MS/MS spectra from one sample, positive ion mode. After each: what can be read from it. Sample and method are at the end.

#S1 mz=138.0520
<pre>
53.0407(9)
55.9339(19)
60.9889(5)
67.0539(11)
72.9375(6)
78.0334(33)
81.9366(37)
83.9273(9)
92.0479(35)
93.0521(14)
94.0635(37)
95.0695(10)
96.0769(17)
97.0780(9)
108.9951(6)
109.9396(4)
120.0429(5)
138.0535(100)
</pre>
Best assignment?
Composition C7H8NO2+; not identified further. tR 5 s.

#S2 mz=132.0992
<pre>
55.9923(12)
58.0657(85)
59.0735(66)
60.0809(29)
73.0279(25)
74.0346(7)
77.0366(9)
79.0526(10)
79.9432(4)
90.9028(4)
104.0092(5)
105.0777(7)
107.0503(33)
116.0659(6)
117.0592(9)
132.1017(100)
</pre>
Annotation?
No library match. No confident formula. By mass alone: 60.0809 C3H10N+, 58.0657 C3H8N+. tR 13 s.

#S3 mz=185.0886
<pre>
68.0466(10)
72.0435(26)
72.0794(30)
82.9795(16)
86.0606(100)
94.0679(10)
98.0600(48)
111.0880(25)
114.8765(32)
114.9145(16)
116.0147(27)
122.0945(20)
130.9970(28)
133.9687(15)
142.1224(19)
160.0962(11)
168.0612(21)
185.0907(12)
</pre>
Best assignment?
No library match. No confident formula. Neutral losses: NH3 to 168.0612, C2H2O3 to 111.0880. By mass alone: 86.0606 C4H8NO+, 72.0794 C4H10N+, 72.0435 C3H6NO+. tR 29 s.

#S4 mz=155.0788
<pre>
58.0298(8) [C2H4NO+ (loss of C5H7NO)]
70.0661(100) [C4H8N+ (loss of C3H3NO2)]
71.0658(6)
82.0642(45) [C5H8N+ (loss of C2H3NO2)]
85.0420(6)
98.0571(6)
99.0924(15) [C5H11N2+ (loss of C2O2)]
100.0912(5)
112.0739(5) [C6H10NO+ (loss of HNCO)]
127.0872(23) [C6H11N2O+ (loss of CO)]
128.0856(8)
129.0924(11)
155.0816(49) [C7H11N2O2+ precursor]
</pre>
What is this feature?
[M+H]+ of C7H10N2O2; probably Cyclo-prolylglycine, O=C1NCC(=O)N2CCCC12 or a near isomer. Class: Carboxylic acids and derivatives. tR 30 s.
Candidates for C7H10N2O2 [M+H]+, with the chance of each: Cyclo-prolylglycine, O=C1NCC(=O)N2CCCC12 88%; not listed 12%

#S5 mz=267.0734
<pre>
176.0521(7) [C10H10NS+ (loss of H6NNaO3)]
203.0788(100) [C9H12N2NaO2+ (loss of CH4OS)]
204.0808(21)
</pre>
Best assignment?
Tentative composition C10H16N2NaO3S+. This scan alone may not settle the call. tR 31 s.
Candidates for C10H16N2O3S [M+Na]+, with the chance of each: Cyclo(L-Pro-OMet), C[S+]([O-])CCC1NC(=O)C2CCCN2C1=O 22%; not listed 78%

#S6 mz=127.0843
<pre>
58.0277(5) [C2H4NO+ (loss of C4H7N)]
70.0645(51) [C4H8N+ (loss of C2H3NO)]
71.0486(5) [C4H7O+ (loss of C2H4N2)]
82.0656(100) [C5H8N+ (loss of CH3NO)]
99.0547(6) [C4H7N2O+ (loss of C2H4)]
99.0926(41) [C5H11N2+ (loss of CO)]
100.0942(6)
110.0585(8) [C6H8NO+ (loss of NH3)]
127.0868(78) [C6H11N2O+ precursor]
</pre>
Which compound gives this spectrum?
C6H11N2O+; most likely C6H10N2O as [M+H]+. No structure assigned. tR 31 s.

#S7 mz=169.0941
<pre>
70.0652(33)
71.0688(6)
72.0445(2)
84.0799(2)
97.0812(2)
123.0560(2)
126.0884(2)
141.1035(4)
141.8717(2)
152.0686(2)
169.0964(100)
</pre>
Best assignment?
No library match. Ranked ion formulas (unconfirmed): C6H14N2NaO2+ (53% of fragment height). By mass alone: 72.0445 C3H6NO+, 70.0652 C4H8N+. tR 38 s.

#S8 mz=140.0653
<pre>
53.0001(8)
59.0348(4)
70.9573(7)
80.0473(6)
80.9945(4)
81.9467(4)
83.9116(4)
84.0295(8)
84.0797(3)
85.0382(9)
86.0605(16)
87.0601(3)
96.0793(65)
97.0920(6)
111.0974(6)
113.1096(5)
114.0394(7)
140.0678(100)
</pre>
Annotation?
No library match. No confident formula. By mass alone: 84.0797 C5H10N+. tR 39 s.

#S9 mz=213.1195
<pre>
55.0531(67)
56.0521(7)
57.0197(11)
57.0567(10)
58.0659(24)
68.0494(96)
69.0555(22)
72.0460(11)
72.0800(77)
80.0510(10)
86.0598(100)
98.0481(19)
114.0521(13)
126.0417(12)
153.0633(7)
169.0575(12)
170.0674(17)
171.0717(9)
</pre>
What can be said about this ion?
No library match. No confident formula. By mass alone: 86.0598 C4H8NO+, 72.0800 C4H10N+, 58.0659 C3H8N+, 55.0531 C4H7+. tR 44 s.

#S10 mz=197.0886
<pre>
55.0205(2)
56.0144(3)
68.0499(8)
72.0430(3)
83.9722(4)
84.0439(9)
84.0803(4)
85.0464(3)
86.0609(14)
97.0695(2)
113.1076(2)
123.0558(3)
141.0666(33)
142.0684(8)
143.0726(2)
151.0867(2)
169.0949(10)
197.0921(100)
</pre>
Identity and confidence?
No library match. No confident formula. Neutral losses: CO to 169.0949. By mass alone: 113.1076 C6H13N2+, 86.0609 C4H8NO+, 84.0803 C5H10N+, 72.0430 C3H6NO+, 68.0499 C4H6N+. tR 47 s.

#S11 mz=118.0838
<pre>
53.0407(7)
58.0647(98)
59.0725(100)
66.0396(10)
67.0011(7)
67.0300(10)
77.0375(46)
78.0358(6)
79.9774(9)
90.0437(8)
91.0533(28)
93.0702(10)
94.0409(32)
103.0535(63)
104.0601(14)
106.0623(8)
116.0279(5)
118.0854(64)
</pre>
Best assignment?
Tentative composition C5H12NO2+. tR 49 s.

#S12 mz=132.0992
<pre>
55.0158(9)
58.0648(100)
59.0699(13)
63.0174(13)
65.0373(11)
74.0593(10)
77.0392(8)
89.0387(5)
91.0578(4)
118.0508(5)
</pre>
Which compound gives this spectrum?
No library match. No confident formula. By mass alone: 74.0593 C3H8NO+, 58.0648 C3H8N+. tR 50 s.

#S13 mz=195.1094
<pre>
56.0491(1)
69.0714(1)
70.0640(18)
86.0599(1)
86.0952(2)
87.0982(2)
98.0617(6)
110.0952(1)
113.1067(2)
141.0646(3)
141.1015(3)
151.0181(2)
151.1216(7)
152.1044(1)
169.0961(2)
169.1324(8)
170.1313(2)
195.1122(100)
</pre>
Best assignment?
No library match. No confident formula. By mass alone: 113.1067 C6H13N2+, 86.0952 C5H12N+, 86.0599 C4H8NO+, 70.0640 C4H8N+, 56.0491 C3H6N+. tR 51 s.

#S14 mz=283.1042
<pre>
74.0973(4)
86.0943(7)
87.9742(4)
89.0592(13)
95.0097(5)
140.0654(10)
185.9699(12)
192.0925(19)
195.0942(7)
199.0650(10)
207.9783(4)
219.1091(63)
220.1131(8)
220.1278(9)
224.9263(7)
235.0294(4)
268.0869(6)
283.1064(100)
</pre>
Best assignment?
Tentative composition C16H15N2O3+. This scan alone may not settle the call. tR 53 s.

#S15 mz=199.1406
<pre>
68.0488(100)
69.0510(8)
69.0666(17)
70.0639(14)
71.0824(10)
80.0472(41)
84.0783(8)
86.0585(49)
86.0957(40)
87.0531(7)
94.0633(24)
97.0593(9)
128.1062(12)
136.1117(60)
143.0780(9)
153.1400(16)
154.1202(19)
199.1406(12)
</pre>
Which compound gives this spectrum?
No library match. No confident formula. Neutral losses: CH3NO to 154.1202. By mass alone: 86.0957 C5H12N+, 86.0585 C4H8NO+. tR 58 s.

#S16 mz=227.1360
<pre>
68.0490(14) [C4H6N+]
72.0430(9) [C3H6NO+]
86.0596(100) [C4H8NO+]
86.0965(17) [C5H12N+]
87.0620(8)
114.0535(6) [C5H8NO2+]
114.0912(18) [C6H12NO+]
136.1109(11) [C9H14N+ (loss of C2H5NO3)]
143.0812(4) [C6H11N2O2+ (loss of C5H8O)]
199.1411(12)
227.1379(59) [C11H19N2O3+ precursor]
</pre>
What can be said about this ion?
[M+H]+ of C11H18N2O3; probably cyclo(L-Leu-L-4-Hyp), CC(C)CC1NC(=O)C2CC(O)CN2C1=O or a near isomer. tR 59 s.
Candidates for C11H18N2O3 [M+H]+, with the chance of each: cyclo(L-Leu-L-4-Hyp), CC(C)CC1NC(=O)C2CC(O)CN2C1=O 48%; CCC(C)C1NC(=O)C2CC(O)CN2C1=O 4%; CC(C)CC1NC(=O)C2C(O)CCN2C1=O 4%; not listed 44%

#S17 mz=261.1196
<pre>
68.0490(45) [C4H6N+]
69.0518(7)
70.0644(8) [C4H8N+]
86.0595(54) [C4H8NO+]
91.0535(4) [C7H7+]
120.0804(100) [C8H10N+]
121.0842(12)
160.1092(7)
170.0964(5) [C12H12N+ (loss of C2H5NO3)]
187.1220(13) [C12H15N2+ (loss of C2H2O3)]
215.1162(14) [C13H15N2O+ (loss of CH2O2)]
261.1223(6) [C14H17N2O3+ precursor]
</pre>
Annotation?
[M+H]+ of C14H16N2O3; probably cyclo(-L-Phe-D-6-Hyp), O=C1C(Cc2ccccc2)N=C(O)C2(O)CCCN12 or a near isomer. tR 61 s.
Candidates for C14H16N2O3 [M+H]+, with the chance of each: cyclo(-L-Phe-D-6-Hyp), O=C1C(Cc2ccccc2)N=C(O)C2(O)CCCN12 14%; cyclo(Phe-4-Hyp), O=C1C(Cc2ccccc2)N=C(O)C2CC(O)CN12 14%; 3S-hydroxylcyclo(S-Pro-S-Phe), O=C1NC(Cc2ccccc2)C(=O)N2C(O)CCC12 8%; not listed 64%

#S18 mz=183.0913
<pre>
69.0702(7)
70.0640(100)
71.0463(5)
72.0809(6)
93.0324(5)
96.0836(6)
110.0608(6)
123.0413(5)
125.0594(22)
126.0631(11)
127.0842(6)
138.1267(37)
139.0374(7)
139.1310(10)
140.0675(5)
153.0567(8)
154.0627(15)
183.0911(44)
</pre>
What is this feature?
Composition C12H11N2+; not identified further. This scan alone may not settle the call. tR 69 s.

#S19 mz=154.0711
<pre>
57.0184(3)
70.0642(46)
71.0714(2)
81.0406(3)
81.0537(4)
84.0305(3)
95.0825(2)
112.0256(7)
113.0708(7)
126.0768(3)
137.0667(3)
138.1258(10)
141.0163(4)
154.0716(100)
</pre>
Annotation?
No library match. No confident formula. Neutral losses: C3H6 to 112.0256. tR 70 s.

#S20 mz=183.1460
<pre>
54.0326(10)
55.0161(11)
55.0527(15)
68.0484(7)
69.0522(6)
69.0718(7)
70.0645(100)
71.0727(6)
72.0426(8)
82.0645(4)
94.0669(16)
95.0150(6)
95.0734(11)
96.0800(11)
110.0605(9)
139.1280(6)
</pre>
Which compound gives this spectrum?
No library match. No confident formula. By mass alone: 72.0426 C3H6NO+, 55.0527 C4H7+, 55.0161 C3H3O+. tR 72 s.

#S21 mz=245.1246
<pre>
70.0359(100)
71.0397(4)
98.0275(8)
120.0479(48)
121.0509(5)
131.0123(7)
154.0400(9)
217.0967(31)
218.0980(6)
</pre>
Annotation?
Tentative composition C12H18N2NaO2+. Another ion of the same compound would help confirm this. tR 78 s.

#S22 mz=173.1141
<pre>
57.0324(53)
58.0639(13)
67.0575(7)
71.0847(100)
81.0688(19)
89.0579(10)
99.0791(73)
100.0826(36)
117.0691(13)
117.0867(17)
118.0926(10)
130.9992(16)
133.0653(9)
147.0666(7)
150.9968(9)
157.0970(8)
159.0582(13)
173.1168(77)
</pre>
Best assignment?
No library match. No confident formula. By mass alone: 89.0579 C4H9O2+. tR 82 s.

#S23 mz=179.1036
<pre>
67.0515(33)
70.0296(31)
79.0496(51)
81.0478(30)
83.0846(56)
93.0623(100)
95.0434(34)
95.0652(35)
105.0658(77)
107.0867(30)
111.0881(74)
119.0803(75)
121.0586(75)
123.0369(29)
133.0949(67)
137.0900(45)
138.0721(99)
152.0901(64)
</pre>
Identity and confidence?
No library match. No confident formula. By mass alone: 83.0846 C6H11+. tR 84 s.

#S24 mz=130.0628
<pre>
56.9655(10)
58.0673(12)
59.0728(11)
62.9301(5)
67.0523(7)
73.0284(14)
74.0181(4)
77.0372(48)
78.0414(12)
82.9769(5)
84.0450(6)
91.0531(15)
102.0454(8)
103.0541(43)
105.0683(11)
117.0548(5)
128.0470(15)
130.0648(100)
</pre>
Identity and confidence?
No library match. No confident formula. By mass alone: 84.0450 C4H6NO+, 73.0284 C3H5O2+. tR 86 s.

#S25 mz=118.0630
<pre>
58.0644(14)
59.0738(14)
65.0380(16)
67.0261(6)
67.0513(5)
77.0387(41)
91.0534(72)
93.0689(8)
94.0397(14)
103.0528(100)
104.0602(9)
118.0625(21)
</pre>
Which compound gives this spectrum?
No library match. No confident formula. Neutral losses: HCN to 91.0534. tR 87 s.

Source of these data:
Sample origin: Antarctic bacteria
Mass spectrometer: Agilent QTOF
Study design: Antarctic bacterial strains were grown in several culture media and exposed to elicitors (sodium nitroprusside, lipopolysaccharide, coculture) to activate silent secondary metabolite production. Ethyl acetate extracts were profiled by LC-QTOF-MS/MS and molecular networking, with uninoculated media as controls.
Medium: CGA
Treatment: untreated control
Study: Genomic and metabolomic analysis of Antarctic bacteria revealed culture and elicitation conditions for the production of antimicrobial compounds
Keywords: Metabolome, Antarctic, Bacteria
